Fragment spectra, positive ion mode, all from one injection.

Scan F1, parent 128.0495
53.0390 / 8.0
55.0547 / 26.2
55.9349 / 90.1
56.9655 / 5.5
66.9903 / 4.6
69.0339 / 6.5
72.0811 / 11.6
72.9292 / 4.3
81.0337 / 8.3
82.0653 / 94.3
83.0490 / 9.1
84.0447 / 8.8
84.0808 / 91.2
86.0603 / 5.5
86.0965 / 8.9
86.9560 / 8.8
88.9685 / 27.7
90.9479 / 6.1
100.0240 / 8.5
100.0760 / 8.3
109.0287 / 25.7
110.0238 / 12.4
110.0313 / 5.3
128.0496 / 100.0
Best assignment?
Composition C9H6N+; not identified further. This ion alone may not settle the call. Much of the strong signal is not assigned to this ion. RT 2.3 min.

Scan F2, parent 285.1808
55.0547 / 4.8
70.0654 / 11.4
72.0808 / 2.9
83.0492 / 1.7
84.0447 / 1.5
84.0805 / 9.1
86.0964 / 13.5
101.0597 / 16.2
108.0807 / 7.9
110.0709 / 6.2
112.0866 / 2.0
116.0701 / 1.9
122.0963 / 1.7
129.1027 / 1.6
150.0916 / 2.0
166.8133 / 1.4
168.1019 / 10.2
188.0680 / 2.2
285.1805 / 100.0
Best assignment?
Ion formula probably C14H25N2O4+. RT 2.3 min.
Annotated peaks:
55.0547 C4H7+
70.0654 C4H8N+
72.0808 C4H10N+
83.0492 C5H7O+
84.0447 C4H6NO+
84.0805 C5H10N+
86.0964 C5H12N+
101.0597 C5H9O2+
108.0807 C7H10N+
116.0701 C5H10NO2+
122.0963 C8H12N+
129.1027 C6H13N2O+
150.0916 C9H12NO+
168.1019 C9H14NO2+
285.1805 C14H25N2O4+ precursor
Structure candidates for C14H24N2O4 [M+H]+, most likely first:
O=C(O)CCCCN=CCCC=NCCCCC(=O)O (in silico) 13%
other 87%

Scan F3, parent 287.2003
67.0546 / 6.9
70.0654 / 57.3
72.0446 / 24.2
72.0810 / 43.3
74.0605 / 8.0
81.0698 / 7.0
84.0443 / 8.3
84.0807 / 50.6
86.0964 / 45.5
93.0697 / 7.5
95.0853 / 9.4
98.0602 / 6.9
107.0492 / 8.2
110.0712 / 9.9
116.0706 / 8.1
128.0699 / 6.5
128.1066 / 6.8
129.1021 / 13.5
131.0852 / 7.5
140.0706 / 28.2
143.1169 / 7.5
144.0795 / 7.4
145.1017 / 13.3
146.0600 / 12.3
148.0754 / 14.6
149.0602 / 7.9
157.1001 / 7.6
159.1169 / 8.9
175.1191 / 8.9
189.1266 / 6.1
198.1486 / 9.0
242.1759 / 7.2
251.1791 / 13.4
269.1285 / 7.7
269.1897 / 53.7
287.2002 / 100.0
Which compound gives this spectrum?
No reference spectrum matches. No confident formula. Losses from the precursor: H2O to 269.1897, 2 H2O to 251.1791. By mass alone: 159.1169 C12H15+, 145.1017 C11H13+, 131.0852 C10H11+, 110.0712 C5H8N3+, 107.0492 C7H7O+, 95.0853 C7H11+, 93.0697 C7H9+, 86.0964 C5H12N+, 84.0807 C5H10N+, 84.0443 C4H6NO+, 81.0698 C6H9+, 74.0605 C3H8NO+, 72.0810 C4H10N+, 72.0446 C3H6NO+, 70.0654 C4H8N+, 67.0546 C5H7+. RT 2.3 min.

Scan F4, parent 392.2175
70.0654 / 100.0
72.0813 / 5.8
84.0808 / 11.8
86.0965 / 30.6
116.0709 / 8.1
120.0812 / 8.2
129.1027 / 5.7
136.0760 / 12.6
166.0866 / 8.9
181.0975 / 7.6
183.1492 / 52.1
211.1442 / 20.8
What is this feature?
[M+H]+ of C20H29N3O5; a weak lead is Pro-Leu-Tyr, CC(C)CC(NC(=O)C1CCCN1)C(=O)NC(Cc1ccc(O)cc1)C(=O)O or something close to it. RT 2.3 min.
Annotated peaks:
70.0654 C4H8N+
72.0813 C4H10N+
84.0808 C5H10N+
86.0965 C5H12N+
116.0709 C5H10NO2+
120.0812 C8H10N+
129.1027 C6H13N2O+
136.0760 C8H10NO+
166.0866 C9H12NO2+
181.0975 C9H13N2O2+
183.1492 C10H19N2O+
211.1442 C11H19N2O2+
Structure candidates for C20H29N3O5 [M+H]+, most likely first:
Pro-Ile-Tyr, CCC(C)C(NC(=O)C1CCCN1)C(=O)NC(Cc1ccc(O)cc1)C(=O)O 25%
Pro-Leu-Tyr, CC(C)CC(NC(=O)C1CCCN1)C(=O)NC(Cc1ccc(O)cc1)C(=O)O 6%
other 69%

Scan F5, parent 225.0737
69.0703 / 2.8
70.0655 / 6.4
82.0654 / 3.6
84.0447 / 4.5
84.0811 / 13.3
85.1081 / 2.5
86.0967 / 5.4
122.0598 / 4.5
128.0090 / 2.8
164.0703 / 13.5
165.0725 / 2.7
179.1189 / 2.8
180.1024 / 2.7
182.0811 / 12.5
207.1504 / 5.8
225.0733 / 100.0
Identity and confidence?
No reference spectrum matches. No confident formula. By mass alone: 122.0598 C7H8NO+, 84.0447 C4H6NO+, 82.0654 C5H8N+, 70.0655 C4H8N+, 69.0703 C5H9+. RT 2.3 min.

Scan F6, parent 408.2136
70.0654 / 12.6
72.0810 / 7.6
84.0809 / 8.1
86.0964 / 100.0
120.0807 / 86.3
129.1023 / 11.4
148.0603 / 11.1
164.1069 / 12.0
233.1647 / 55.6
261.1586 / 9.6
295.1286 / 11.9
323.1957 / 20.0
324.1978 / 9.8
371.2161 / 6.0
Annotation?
[M+H]+ of C20H29N3O6; a weak lead is Leu-Phe-Glu, CC(C)CC(N)C(=O)NC(Cc1ccccc1)C(=O)NC(CCC(=O)O)C(=O)O or something close to it. RT 2.3 min.
Annotated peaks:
70.0654 C4H8N+
72.0810 C4H10N+
84.0809 C5H10N+
86.0964 C5H12N+
120.0807 C8H10N+
129.1023 C6H13N2O+
148.0603 C5H10NO4+
164.1069 C10H14NO+
233.1647 C14H21N2O+
261.1586 C15H21N2O2+
295.1286 C14H19N2O5+
323.1957 C17H27N2O4+

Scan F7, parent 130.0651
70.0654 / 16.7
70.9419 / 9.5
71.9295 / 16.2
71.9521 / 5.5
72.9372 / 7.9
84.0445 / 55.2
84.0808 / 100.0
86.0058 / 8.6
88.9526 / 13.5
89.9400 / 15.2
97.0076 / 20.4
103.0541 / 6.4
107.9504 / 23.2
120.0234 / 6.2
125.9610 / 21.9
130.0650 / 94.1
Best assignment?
Composition C9H8N+; not identified further. This scan alone may not settle the call. Much of the strong signal is not assigned to this ion. RT 2.3 min.

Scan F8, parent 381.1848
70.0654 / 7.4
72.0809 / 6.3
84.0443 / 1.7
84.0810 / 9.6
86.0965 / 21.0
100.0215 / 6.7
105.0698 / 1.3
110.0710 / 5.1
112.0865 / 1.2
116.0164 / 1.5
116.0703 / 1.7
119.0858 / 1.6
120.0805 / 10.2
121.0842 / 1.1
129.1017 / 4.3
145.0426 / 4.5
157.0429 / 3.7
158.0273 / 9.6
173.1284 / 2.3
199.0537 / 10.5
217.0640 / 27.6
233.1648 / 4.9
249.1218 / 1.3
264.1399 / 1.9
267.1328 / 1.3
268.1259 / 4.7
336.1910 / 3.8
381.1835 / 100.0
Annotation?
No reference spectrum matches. Candidate ion formulas, none certain: C19H29N2O4S+ (score 0.11, explains 87%). By mass alone: 173.1284 C8H17N2O2+, 120.0805 C8H10N+, 119.0858 C9H11+, 116.0703 C5H10NO2+, 110.0710 C5H8N3+, 86.0965 C5H12N+, 84.0810 C5H10N+, 84.0443 C4H6NO+, 72.0809 C4H10N+, 70.0654 C4H8N+. RT 2.3 min.

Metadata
Sample origin: Mus musculus
Mass spectrometer: Q Exactive
This injection: extract: methanol-water (1:1); treatment: MV; sleep: sleep deprivation; method: C18 reverse phase, positive mode, Q Exactive; time: post stress; material: stool; latitude and longitude as deposited: 42.06 N, 87.67 W; strain: C57BL/6N
Dataset: ONR Primary - Stool
MassIVE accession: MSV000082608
